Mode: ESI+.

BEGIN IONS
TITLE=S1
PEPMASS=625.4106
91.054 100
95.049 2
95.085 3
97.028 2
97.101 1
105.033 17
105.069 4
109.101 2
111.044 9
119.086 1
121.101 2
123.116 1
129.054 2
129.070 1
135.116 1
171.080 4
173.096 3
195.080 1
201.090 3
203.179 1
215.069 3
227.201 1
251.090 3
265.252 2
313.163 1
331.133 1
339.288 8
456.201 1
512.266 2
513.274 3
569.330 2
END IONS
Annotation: Low-mass fragments fit 111.044 C6H7O2+, 91.054 C7H7+. Tentative formulas, best first: C31H61O12+, score 0.18. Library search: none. tR 43.7 min.

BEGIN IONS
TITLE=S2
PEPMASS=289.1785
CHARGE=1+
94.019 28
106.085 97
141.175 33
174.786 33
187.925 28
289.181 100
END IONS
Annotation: Ion formula probably C18H25O3+. This ion alone may not settle the call. tR 44.8 min.

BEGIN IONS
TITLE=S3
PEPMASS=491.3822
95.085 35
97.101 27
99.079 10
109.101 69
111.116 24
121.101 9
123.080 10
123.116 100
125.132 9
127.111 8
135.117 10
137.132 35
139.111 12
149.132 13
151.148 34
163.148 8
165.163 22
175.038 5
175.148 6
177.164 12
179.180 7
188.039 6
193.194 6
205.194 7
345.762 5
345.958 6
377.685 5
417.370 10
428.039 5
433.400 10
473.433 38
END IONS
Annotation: Low-mass fragments fit 165.163 C12H21+, 163.148 C12H19+, 151.148 C11H19+, 149.132 C11H17+, 139.111 C9H15O+, 137.132 C10H17+, 135.117 C10H15+, 127.111 C8H15O+, 125.132 C9H17+, 123.116 C9H15+, 123.080 C8H11O+, 121.101 C9H13+, 111.116 C8H15+, 109.101 C8H13+, 97.101 C7H13+, 95.085 C7H11+. No confident formula. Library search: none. tR 43.5 min.

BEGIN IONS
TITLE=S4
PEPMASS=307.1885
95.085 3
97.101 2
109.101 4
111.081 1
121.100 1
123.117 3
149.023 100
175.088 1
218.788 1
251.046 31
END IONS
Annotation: C18H27O4+; most likely C18H26O4 as [M+H]+. No structure assigned. tR 45.4 min.
Annotated peaks: 149.023 = C8H5O3+
Ranked candidates for C18H26O4 [M+H]+: Dipentyl phthalate, CCCCCOC(=O)c1ccccc1C(=O)OCCCCC (30%); Diisopentyl phthalate, CC(C)CCOC(=O)c1ccccc1C(=O)OCCC(C)C (4%); 1-O-butyl 2-O-hexyl benzene-1,2-dicarboxylate, CCCCCCOC(=O)c1ccccc1C(=O)OCCCC (3%); something else (63%)

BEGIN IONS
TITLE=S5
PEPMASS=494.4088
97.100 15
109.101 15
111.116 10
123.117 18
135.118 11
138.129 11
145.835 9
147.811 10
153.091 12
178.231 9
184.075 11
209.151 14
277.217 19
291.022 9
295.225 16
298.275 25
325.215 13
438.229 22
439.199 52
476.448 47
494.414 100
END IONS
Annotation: Low-mass fragments fit 153.091 C9H13O2+, 123.117 C9H15+, 111.116 C8H15+, 109.101 C8H13+, 97.100 C7H13+. No confident formula. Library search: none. tR 44.8 min.

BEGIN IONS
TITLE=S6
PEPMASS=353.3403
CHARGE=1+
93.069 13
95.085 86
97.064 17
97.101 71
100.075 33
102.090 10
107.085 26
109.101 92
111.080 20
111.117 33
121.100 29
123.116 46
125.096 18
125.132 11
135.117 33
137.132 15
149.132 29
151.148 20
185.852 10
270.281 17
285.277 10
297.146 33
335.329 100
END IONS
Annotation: C23H45O2+; most likely C23H44O2 as [M+H]+. No structure assigned. tR 44.1 min.
Annotated peaks: 335.329 = C23H43O+; 285.277 = C18H37O2+; 151.148 = C11H19+; 149.132 = C11H17+; 137.132 = C10H17+; 135.117 = C10H15+; 125.132 = C9H17+; 125.096 = C8H13O+; 123.116 = C9H15+; 121.100 = C9H13+; 111.117 = C8H15+; 111.080 = C7H11O+; 109.101 = C8H13+; 107.085 = C8H11+; 97.101 = C7H13+; 97.064 = C6H9O+; 95.085 = C7H11+; 93.069 = C7H9+

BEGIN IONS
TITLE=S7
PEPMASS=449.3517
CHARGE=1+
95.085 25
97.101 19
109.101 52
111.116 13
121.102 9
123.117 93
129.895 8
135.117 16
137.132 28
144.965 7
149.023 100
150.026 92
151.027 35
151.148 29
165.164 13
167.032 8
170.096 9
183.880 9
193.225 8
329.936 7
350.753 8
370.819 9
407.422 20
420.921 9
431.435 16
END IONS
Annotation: Low-mass fragments fit 170.096 C12H12N+, 165.164 C12H21+, 151.148 C11H19+, 137.132 C10H17+, 135.117 C10H15+, 123.117 C9H15+, 111.116 C8H15+, 109.101 C8H13+, 97.101 C7H13+, 95.085 C7H11+. No confident formula. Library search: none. tR 43.9 min.

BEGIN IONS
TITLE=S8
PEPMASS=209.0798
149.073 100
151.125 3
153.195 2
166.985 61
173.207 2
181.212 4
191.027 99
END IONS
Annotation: Ion formula probably C11H13O4+. This scan alone may not settle the call. Some main peaks are unassigned, so the spectrum may be mixed. tR 45.0 min.

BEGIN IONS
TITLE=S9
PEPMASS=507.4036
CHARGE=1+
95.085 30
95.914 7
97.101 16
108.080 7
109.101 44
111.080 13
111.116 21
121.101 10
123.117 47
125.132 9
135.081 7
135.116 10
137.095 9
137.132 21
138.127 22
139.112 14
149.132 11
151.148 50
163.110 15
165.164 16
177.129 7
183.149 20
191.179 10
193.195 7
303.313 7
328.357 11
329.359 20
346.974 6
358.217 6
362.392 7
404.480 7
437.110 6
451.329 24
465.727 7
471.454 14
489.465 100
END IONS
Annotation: Low-mass fragments fit 165.164 C12H21+, 151.148 C11H19+, 149.132 C11H17+, 139.112 C9H15O+, 138.127 C9H16N+, 137.132 C10H17+, 135.116 C10H15+, 125.132 C9H17+, 123.117 C9H15+, 121.101 C9H13+, 111.116 C8H15+, 109.101 C8H13+, 108.080 C7H10N+, 97.101 C7H13+, 95.085 C7H11+. No confident formula. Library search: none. tR 44.2 min.

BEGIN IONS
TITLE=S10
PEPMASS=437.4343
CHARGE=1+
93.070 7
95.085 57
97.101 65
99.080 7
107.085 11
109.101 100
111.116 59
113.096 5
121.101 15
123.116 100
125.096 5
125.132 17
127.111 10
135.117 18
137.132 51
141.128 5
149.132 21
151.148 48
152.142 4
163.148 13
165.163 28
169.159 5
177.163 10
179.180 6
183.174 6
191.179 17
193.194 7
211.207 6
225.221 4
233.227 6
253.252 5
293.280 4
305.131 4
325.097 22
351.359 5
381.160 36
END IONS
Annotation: C29H57O2+; most likely C29H56O2 as [M+H]+. No structure assigned. tR 44.8 min.
Annotated peaks: 253.252 = C17H33O+; 193.194 = C14H25+; 191.179 = C14H23+; 183.174 = C12H23O+; 179.180 = C13H23+; 177.163 = C13H21+; 169.159 = C11H21O+; 165.163 = C12H21+; 163.148 = C12H19+; 151.148 = C11H19+; 149.132 = C11H17+; 141.128 = C9H17O+; 137.132 = C10H17+; 135.117 = C10H15+; 127.111 = C8H15O+; 125.132 = C9H17+; 125.096 = C8H13O+; 123.116 = C9H15+; 121.101 = C9H13+; 113.096 = C7H13O+; 111.116 = C8H15+; 109.101 = C8H13+; 107.085 = C8H11+; 99.080 = C6H11O+; 97.101 = C7H13+; 95.085 = C7H11+; 93.070 = C7H9+

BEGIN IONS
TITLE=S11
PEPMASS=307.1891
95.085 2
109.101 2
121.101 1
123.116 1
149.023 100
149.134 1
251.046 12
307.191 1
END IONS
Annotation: C18H27O4+; most likely C18H26O4 as [M+H]+. No structure assigned. Class: Benzene and substituted derivatives. tR 44.2 min.
Annotated peaks: 307.191 = C18H27O4+ (precursor); 149.023 = C8H5O3+
Ranked candidates for C18H26O4 [M+H]+: Dipentyl phthalate, CCCCCOC(=O)c1ccccc1C(=O)OCCCCC (30%); Diisopentyl phthalate, CC(C)CCOC(=O)c1ccccc1C(=O)OCCC(C)C (4%); 1-O-butyl 2-O-hexyl benzene-1,2-dicarboxylate, CCCCCCOC(=O)c1ccccc1C(=O)OCCCC (3%); something else (63%)

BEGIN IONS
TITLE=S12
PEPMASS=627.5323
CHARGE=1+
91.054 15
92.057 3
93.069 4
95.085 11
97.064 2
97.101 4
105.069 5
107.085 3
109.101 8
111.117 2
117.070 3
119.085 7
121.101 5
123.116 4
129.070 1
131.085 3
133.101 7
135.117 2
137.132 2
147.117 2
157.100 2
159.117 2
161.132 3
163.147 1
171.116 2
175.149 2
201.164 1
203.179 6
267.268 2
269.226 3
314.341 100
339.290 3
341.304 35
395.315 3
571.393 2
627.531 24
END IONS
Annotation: Ion formula probably C41H71O4+. Some main peaks are unassigned, so the spectrum may be mixed. tR 44.7 min.

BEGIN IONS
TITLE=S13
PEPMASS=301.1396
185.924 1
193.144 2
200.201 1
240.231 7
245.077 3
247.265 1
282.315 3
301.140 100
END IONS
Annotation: Ion formula probably C16H22NaO4+. This scan alone may not settle the call. tR 43.5 min.

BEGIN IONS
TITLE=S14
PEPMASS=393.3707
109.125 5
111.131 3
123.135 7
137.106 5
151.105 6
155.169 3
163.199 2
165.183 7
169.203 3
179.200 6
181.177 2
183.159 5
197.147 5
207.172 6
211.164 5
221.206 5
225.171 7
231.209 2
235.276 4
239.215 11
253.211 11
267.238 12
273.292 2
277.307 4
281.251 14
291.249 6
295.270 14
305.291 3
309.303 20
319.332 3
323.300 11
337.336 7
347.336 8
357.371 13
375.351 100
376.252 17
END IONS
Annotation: Ion formula probably C26H49O2+. This scan alone may not settle the call. Some main peaks are unassigned, so the spectrum may be mixed. tR 44.2 min.

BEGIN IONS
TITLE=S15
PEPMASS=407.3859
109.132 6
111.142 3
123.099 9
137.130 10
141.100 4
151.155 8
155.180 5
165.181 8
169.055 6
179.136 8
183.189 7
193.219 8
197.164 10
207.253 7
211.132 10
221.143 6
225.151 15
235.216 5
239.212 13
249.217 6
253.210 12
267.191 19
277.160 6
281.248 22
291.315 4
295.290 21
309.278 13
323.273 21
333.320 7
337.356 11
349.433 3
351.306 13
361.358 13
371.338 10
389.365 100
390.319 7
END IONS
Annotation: The ion is C27H51O2+. This scan alone may not settle the call. Some main peaks are unassigned, so the spectrum may be mixed. tR 45.4 min.

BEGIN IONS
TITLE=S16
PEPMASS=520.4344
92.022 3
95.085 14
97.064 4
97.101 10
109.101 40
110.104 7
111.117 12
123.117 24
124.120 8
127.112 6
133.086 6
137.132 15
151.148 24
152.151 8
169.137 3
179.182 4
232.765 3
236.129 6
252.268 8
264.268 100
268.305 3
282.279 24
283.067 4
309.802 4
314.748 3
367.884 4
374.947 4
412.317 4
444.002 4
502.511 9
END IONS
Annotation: Tentative formulas, best first: C32H58NO4+, score 0.82. Assuming C32H58NO4+: fragments: 282.279 C18H36NO+, 264.268 C18H34N+, 252.268 C17H34N+, 151.148 C11H19+, 137.132 C10H17+, 127.112 C8H15O+, 123.117 C9H15+, 111.117 C8H15+, 109.101 C8H13+, 97.101 C7H13+, 97.064 C6H9O+, 95.085 C7H11+. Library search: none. tR 45.2 min.

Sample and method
Source: Homo sapiens
Mass spectrometer: LTQ Orbitrap Velos
Material: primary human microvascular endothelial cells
Time: 12 h
Treatment: mock infection
Method: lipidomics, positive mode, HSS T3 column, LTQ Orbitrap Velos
Extract: MPLEx chloroform phase (lipids)
Dataset: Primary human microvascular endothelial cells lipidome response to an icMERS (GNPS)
Tags: omics, lipidomics, MERS-CoV
